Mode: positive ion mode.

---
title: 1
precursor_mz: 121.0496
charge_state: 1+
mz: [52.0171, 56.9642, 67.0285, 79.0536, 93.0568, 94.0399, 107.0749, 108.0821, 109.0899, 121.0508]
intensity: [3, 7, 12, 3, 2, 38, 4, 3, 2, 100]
ion: [null, null, "C3H3N2+", null, null, "C4H4N3+", null, null, null, "C5H5N4+ precursor"]
C5H5N4+; most likely C5H4N4 as [M+H]+. No structure assigned. The call may need more than this one scan. Observed at 8.5 min.
Candidates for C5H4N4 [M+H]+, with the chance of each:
- Purine, c1ncc2nc[nH]c2n1, p=0.51
- none of these, p=0.49

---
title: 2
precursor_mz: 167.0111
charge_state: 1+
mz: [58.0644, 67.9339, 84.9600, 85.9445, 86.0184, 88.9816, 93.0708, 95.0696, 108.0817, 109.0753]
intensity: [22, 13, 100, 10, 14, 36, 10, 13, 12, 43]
Reads as inorganic or metal-containing ion. This scan alone may not settle the call. Observed at 8.5 min.

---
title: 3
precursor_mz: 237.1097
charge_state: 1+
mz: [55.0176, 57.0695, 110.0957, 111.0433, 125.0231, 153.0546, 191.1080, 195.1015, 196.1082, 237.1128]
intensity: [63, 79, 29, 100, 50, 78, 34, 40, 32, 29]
Ion formula C13H17O4+; adduct and structure open. Observed at 8.5 min.

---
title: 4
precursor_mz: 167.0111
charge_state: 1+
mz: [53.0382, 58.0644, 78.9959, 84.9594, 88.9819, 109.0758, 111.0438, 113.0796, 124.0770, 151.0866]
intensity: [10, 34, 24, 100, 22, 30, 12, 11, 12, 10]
Reads as inorganic or metal-containing ion. This scan alone may not settle the call. Observed at 8.6 min.

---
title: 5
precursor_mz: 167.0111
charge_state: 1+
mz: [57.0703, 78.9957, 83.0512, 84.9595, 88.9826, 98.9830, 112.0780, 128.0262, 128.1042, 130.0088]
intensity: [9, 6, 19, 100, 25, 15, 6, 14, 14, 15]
Reads as inorganic or metal-containing ion. This scan alone may not settle the call. Observed at 8.6 min.

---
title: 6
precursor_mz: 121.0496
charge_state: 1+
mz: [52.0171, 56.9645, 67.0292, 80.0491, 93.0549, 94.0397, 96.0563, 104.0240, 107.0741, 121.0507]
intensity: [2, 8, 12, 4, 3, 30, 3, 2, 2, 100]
ion: [null, null, "C3H3N2+", null, null, "C4H4N3+", null, null, null, "C5H5N4+ precursor"]
C5H5N4+; most likely C5H4N4 as [M+H]+. No structure assigned. The call may need more than this one scan. Observed at 8.6 min.
Candidates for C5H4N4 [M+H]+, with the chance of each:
- Purine, c1ncc2nc[nH]c2n1, p=0.51
- none of these, p=0.49

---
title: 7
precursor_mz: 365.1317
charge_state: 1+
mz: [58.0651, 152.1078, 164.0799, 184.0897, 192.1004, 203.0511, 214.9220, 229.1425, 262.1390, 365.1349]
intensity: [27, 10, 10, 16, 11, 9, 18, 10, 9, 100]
Best ion formula, uncertain: C20H22NaO5+. This scan alone may not settle the call. Observed at 8.7 min.

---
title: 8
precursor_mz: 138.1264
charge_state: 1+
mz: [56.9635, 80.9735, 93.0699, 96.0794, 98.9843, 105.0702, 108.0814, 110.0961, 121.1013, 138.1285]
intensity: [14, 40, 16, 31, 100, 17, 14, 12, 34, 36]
C9H16N+; most likely C9H15N as [M+H]+. No structure assigned. Some main peaks are unassigned, so the spectrum may be mixed. Observed at 8.7 min.

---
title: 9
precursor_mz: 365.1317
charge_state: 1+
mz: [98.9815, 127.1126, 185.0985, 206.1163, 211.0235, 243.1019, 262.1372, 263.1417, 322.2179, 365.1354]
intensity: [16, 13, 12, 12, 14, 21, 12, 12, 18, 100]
Best ion formula, uncertain: C20H22NaO5+. This scan alone may not settle the call. Observed at 8.7 min.

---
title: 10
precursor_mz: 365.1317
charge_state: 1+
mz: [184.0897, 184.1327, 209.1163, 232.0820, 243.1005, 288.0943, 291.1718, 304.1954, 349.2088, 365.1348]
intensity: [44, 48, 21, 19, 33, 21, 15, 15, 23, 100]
No confident match or formula. Observed at 8.8 min.

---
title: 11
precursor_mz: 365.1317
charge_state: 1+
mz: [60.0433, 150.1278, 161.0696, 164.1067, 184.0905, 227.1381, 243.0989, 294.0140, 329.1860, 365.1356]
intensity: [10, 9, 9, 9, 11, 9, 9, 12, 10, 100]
Best ion formula, uncertain: C20H22NaO5+. This scan alone may not settle the call. Observed at 8.8 min.

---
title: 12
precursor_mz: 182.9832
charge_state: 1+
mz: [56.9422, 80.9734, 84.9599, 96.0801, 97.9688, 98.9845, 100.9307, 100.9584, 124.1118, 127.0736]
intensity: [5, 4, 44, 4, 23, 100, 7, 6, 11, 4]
Reads as inorganic or metal-containing ion. Observed at 8.8 min.

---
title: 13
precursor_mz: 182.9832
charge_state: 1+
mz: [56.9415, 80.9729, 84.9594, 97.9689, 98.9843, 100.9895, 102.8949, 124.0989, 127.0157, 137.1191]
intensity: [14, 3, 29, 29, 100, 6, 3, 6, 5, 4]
Reads as inorganic or metal-containing ion. Observed at 8.9 min.

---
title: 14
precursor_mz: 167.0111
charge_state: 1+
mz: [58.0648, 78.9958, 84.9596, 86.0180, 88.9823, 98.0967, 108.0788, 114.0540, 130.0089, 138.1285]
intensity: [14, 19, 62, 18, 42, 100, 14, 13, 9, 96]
Reads as inorganic or metal-containing ion. This scan alone may not settle the call. Observed at 8.9 min.

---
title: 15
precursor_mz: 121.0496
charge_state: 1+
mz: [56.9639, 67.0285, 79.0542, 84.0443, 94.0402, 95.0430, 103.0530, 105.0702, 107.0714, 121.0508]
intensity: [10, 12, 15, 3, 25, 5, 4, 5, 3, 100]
Ion formula C5H5N4+; adduct and structure open. This scan alone may not settle the call. Observed at 8.9 min.

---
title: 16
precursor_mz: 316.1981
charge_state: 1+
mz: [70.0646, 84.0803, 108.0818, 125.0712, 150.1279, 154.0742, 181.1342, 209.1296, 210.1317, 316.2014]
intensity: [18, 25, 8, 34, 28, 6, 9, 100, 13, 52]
Low-mass fragments fit 150.1279 C10H16N+, 125.0712 C6H9N2O+, 84.0803 C5H10N+, 70.0646 C4H8N+. Commonly read as 84.0803 (lysine or pipecolate immonium), 70.0646 (proline immonium), though other structures fit. Observed at 9.0 min.

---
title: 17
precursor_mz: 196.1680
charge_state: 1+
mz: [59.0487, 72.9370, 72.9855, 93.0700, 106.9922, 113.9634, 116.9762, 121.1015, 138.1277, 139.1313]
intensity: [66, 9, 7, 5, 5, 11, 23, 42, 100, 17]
ion: ["C3H7O+", null, null, "C7H9+", null, null, null, "C9H13+", "C9H16N+", null]
C12H22NO+; most likely C12H21NO as [M+H]+. No structure assigned. Observed at 9.0 min.

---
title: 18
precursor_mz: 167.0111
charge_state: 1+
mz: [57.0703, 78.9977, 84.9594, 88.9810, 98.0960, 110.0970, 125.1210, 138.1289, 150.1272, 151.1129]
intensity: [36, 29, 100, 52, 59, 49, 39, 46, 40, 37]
Reads as inorganic or metal-containing ion. This scan alone may not settle the call. Observed at 9.0 min.

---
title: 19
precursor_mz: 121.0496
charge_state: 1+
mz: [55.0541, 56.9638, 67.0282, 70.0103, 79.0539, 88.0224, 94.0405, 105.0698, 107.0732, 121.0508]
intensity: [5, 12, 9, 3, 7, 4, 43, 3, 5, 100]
ion: [null, null, "C3H3N2+", null, null, null, "C4H4N3+", null, null, "C5H5N4+ precursor"]
C5H5N4+; most likely C5H4N4 as [M+H]+. No structure assigned. This scan alone may not settle the call. Observed at 9.0 min.
Candidates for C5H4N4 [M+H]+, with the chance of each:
- Purine, c1ncc2nc[nH]c2n1, p=0.34
- 1H-pyrrolo[2,3-d]imidazol-5-imine, N=C1C=c2[nH]cnc2=N1, p=0.05
- 2-(1H-azirin-2-yl)-1,3,5-triazine, C1=C(c2ncncn2)N1, p=0.04
- 2,4,7,8-tetrazabicyclo[4.2.1]nona-1(8),2,4,6(9)-tetraene, C1=NC=Nc2cc1[nH]n2, p=0.03
- none of these, p=0.54

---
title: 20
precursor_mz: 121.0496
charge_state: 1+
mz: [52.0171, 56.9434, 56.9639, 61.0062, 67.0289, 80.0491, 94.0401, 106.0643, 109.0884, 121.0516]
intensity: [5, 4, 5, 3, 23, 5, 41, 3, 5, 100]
ion: [null, null, null, null, "C3H3N2+", null, "C4H4N3+", null, null, "C5H5N4+ precursor"]
C5H5N4+; most likely C5H4N4 as [M+H]+. No structure assigned. This scan alone may not settle the call. Observed at 9.1 min.
Candidates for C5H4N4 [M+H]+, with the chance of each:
- Purine, c1ncc2nc[nH]c2n1, p=0.34
- 1H-pyrrolo[2,3-d]imidazol-5-imine, N=C1C=c2[nH]cnc2=N1, p=0.05
- 2-(1H-azirin-2-yl)-1,3,5-triazine, C1=C(c2ncncn2)N1, p=0.04
- 2,4,7,8-tetrazabicyclo[4.2.1]nona-1(8),2,4,6(9)-tetraene, C1=NC=Nc2cc1[nH]n2, p=0.03
- none of these, p=0.54

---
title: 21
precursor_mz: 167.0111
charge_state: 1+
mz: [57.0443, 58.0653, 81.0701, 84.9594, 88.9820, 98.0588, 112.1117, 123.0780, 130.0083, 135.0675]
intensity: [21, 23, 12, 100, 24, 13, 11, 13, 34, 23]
Reads as inorganic or metal-containing ion. This scan alone may not settle the call. Observed at 9.1 min.

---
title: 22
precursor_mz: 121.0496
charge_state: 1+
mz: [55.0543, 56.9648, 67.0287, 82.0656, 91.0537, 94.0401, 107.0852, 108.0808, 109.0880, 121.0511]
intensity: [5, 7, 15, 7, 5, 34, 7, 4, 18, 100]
C5H5N4+; most likely C5H4N4 as [M+H]+. No structure assigned. Observed at 9.1 min.

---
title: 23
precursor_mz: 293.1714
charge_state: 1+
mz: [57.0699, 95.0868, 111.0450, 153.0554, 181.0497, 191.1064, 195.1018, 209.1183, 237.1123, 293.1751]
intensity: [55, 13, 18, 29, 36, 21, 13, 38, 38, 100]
ion: ["C4H9+", null, "C6H7O2+", "C8H9O3+", "C9H9O4+", "C12H15O2+", "C11H15O3+", "C12H17O3+", "C13H17O4+", "C17H25O4+ precursor"]
Best ion formula, uncertain: C17H25O4+. This scan alone may not settle the call. Observed at 9.1 min.

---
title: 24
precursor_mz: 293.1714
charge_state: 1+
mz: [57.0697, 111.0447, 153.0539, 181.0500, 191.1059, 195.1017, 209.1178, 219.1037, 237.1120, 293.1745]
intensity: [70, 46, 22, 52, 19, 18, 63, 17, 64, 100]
ion: ["C4H9+", "C6H7O2+", "C8H9O3+", "C9H9O4+", "C12H15O2+", "C11H15O3+", "C12H17O3+", null, "C13H17O4+", "C17H25O4+ precursor"]
Best ion formula, uncertain: C17H25O4+. This scan alone may not settle the call. Observed at 9.2 min.

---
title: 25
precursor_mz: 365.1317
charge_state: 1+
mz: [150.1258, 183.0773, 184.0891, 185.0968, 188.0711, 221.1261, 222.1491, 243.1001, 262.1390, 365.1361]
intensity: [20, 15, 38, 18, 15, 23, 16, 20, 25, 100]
No annotation. Observed at 9.2 min.

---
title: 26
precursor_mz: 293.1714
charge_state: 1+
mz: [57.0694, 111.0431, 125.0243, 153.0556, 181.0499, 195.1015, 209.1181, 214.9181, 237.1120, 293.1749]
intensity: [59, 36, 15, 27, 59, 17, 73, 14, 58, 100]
ion: ["C4H9+", null, "C6H5O3+", "C8H9O3+", "C9H9O4+", "C11H15O3+", "C12H17O3+", null, "C13H17O4+", "C17H25O4+ precursor"]
Best ion formula, uncertain: C17H25O4+. This scan alone may not settle the call. Observed at 9.2 min.

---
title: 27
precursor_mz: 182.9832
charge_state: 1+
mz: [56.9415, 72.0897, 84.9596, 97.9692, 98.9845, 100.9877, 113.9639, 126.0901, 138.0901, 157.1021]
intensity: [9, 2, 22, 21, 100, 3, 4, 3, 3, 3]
Reads as inorganic or metal-containing ion. Observed at 9.3 min.

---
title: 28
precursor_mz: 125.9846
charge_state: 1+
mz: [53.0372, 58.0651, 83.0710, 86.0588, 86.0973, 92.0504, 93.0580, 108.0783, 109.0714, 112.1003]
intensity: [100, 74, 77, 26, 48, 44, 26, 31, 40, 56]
No confident match or formula. Observed at 9.3 min.

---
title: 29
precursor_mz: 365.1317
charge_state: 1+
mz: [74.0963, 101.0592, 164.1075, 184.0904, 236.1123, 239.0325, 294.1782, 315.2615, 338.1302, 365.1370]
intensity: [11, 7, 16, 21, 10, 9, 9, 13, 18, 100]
Low-mass fragments fit 164.1075 C10H14NO+, 74.0963 C4H12N+. Observed at 9.3 min.

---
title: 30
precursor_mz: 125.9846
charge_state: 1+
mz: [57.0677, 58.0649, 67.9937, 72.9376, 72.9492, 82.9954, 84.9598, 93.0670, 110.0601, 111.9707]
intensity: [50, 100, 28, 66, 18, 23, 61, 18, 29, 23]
No confident match or formula. Observed at 9.4 min.

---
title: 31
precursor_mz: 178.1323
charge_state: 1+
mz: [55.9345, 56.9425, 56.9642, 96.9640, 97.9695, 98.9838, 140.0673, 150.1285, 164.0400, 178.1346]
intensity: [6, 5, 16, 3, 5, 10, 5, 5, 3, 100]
Best ion formula, uncertain: C10H16N3+. The call may need more than this one scan. Observed at 9.4 min.

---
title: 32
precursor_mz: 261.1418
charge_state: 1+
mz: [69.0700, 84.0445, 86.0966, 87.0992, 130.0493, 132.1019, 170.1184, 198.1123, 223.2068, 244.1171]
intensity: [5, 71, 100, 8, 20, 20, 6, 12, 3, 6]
ion: ["C5H9+", "C4H6NO+", "C5H12N+", null, "C5H8NO3+", "C6H14NO2+", "C9H16NO2+", "C10H16NO3+", null, "C11H18NO5+"]
Tentatively gamma-Glutamylleucine, CC(C)CC(NC(=O)CCC(N)C(=O)O)C(=O)O or a related isomer (C11H20N2O5, [M+H]+). Likely class: Carboxylic acids and derivatives. Observed at 9.4 min.
Candidates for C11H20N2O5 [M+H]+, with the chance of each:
- gamma-Glutamylleucine, CC(C)CC(NC(=O)CCC(N)C(=O)O)C(=O)O, p=0.57
- gamma-Glu-Ile, CCC(C)C(NC(=O)CCC(N)C(=O)O)C(=O)O, p=0.15
- 2-[[(4S)-4-amino-4-carboxybutanoyl]amino]hexanoic acid, CCCCC(NC(=O)CCC(N)C(=O)O)C(=O)O, p=0.08
- none of these, p=0.20

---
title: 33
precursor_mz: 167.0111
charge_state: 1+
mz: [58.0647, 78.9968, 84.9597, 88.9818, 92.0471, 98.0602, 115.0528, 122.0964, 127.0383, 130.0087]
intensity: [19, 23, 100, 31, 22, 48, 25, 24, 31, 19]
Reads as inorganic or metal-containing ion. This scan alone may not settle the call. Observed at 9.5 min.

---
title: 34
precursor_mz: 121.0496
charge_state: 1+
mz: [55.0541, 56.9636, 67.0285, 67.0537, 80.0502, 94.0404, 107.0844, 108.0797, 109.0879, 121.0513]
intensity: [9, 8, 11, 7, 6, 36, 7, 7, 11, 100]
C5H5N4+; most likely C5H4N4 as [M+H]+. No structure assigned. Observed at 9.5 min.

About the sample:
Organism or sample type: Streptomyces sp.
Sample metadata: medium: GYM; strain: CBMAI 2043; material: mycelium
Study: Endophytic Streptomyces sp. CBMAI 2043
